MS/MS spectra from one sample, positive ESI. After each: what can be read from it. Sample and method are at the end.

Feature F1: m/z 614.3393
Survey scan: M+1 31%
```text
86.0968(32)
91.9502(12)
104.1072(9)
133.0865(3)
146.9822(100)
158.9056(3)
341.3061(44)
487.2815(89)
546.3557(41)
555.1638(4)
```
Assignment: Small ions: 104.1072 C5H14NO+, 86.0968 C5H12N+. Commonly read as 86.0968 (leucine or isoleucine immonium), though other structures fit. Elutes at 3.9 min. Collision energy 27.5.

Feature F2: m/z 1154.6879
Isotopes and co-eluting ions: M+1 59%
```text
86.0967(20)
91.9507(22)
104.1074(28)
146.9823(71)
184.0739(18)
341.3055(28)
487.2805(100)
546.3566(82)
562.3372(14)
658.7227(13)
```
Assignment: Small ions: 104.1074 C5H14NO+, 86.0967 C5H12N+. Commonly read as 104.1074 (choline), though other structures fit. Elutes at 3.9 min. Collision energy 27.5.

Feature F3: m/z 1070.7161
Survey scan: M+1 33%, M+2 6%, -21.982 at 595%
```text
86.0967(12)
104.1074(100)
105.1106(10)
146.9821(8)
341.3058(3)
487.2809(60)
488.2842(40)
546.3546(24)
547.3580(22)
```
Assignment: Composition C52H108N2NaO14P2+; not identified further. The selected precursor is its M+1 isotope peak. Elutes at 4.0 min. Collision energy 27.5.

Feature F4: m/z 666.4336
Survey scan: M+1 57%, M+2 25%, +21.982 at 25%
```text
91.9519(22)
118.9473(6)
184.0741(100) C5H15NO4P+
224.7920(7)
487.2812(8)
664.1109(6)
```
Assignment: Likely the lipid PC 25:1;O2 (C33H64NO10P, [M+H]+). Elutes at 3.8 min. Collision energy 27.5.

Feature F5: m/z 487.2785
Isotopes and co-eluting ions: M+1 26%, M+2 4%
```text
57.0704(4) C4H9+
85.1017(3)
91.9528(4)
95.0860(2)
146.9823(69) C2H5NaO4P+
233.0648(3)
289.0610(3)
302.6812(3)
341.3055(37) C21H41O3+
487.2810(100) C23H45NaO7P+ precursor
```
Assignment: Ion C23H45NaO7P+, likely [M+Na]+ of C23H45O7P; structure open. Class: Glycerophospholipids. Elutes at 3.9 min. Collision energy 27.5.
Candidates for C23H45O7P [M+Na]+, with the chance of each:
  0.19 CCCCCCCCCCCCCCCCCC(=O)OCC(O)COP1(=O)OCCO1 (in silico)
  0.81 not listed

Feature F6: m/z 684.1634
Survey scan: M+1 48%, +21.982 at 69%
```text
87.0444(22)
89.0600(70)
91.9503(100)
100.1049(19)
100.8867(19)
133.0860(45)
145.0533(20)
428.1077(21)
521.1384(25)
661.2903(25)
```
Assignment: Small ions: 89.0600 C4H9O2+, 87.0444 C4H7O2+. Commonly read as 89.0600 (polyethylene glycol unit), though other structures fit. Elutes at 3.8 min. Collision energy 27.5.

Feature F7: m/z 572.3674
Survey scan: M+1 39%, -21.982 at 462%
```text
86.0967(25) C5H12N+
91.9512(13)
104.1076(9) C5H14NO+
146.9822(100) C2H5NaO4P+
184.0741(7)
188.0091(4)
367.3219(35)
389.3059(3)
513.2969(37) C25H47NaO7P+ (C3H9N lost)
572.3698(7) C28H56NNaO7P+ precursor
```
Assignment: Ion C28H56NNaO7P+, likely [M+Na]+ of C28H56NO7P; structure open. Elutes at 3.9 min. Collision energy 27.5.

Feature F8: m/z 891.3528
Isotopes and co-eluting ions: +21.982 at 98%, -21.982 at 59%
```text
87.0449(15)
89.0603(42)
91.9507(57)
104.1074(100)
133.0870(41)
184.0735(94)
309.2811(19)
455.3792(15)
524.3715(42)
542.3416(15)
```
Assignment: Small ions: 133.0870 C6H13O3+, 104.1074 C5H14NO+, 89.0603 C4H9O2+, 87.0449 C4H7O2+. Commonly read as 133.0870 (polyethylene glycol unit), 104.1074 (choline), 89.0603 (polyethylene glycol unit), though other structures fit. Elutes at 3.9 min. Collision energy 27.5.

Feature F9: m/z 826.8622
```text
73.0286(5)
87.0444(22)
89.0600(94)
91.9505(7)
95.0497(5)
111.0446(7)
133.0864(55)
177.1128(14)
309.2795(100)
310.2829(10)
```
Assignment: Small ions: 89.0600 C4H9O2+, 87.0444 C4H7O2+, 73.0286 C3H5O2+. Commonly read as 89.0600 (polyethylene glycol unit), though other structures fit. The spectrum may be mixed. Elutes at 3.8 min. Collision energy 27.5.

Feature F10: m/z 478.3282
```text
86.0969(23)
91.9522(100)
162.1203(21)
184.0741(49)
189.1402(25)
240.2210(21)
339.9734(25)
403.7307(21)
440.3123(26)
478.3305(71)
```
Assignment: Ion formula probably C24H49NO6P+. The spectrum may be mixed. Elutes at 3.9 min. Collision energy 27.5.

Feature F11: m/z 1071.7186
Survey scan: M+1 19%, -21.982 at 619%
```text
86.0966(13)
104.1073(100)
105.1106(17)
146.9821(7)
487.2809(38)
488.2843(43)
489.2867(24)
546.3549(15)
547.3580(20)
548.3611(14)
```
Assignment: Ion formula probably C52H108N2NaO14P2+. The selected precursor is its M+2 isotope peak. Elutes at 4.0 min. Collision energy 27.5.

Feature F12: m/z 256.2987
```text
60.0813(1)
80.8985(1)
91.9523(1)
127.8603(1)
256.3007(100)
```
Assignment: Ion formula probably C17H38N+. Elutes at 3.9 min. Collision energy 27.5.

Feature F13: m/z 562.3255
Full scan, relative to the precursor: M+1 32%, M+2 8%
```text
86.0967(24) C5H12N+
104.1074(100) C5H14NO+
162.9561(11) C2H5KO4P+
503.2546(17) C23H45KO7P+ (C3H9N lost)
562.3339(3) C26H54KNO7P+ precursor
```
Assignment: Likely the lipid LPC 18:0 (C26H54NO7P, [M+K]+). Elutes at 3.9 min. Collision energy 27.5.

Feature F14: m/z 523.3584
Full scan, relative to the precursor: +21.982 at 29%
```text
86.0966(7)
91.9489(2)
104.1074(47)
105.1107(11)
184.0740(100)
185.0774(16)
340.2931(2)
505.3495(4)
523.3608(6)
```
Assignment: Composition C26H53NO7P+; not identified further. Class: Glycerophospholipids. The selected precursor is its M+1 isotope peak. Elutes at 3.8 min. Collision energy 27.5.

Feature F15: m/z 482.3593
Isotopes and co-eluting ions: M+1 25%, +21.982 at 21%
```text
86.0967(6) C5H12N+
91.9515(3)
104.1074(100) C5H14NO+
125.0004(2)
184.0740(12) C5H15NO4P+
482.3605(9) C24H53NO6P+ precursor
```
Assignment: Likely the lipid LPC O-16:0 (C24H52NO6P, [M+H]+). Elutes at 3.8 min. Collision energy 27.5.

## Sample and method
Sample origin: Mus musculus
MS platform: Thermo Q Exactive Orbitrap
Material: blood plasma
Treatment: vehicle
Medium: high-fat diet
Sample: diet: HFD; sample source: Plasma; chromatography: Reversed phase; Thermo Acclaim C30 (150 x 2.1mm,3um)
Title: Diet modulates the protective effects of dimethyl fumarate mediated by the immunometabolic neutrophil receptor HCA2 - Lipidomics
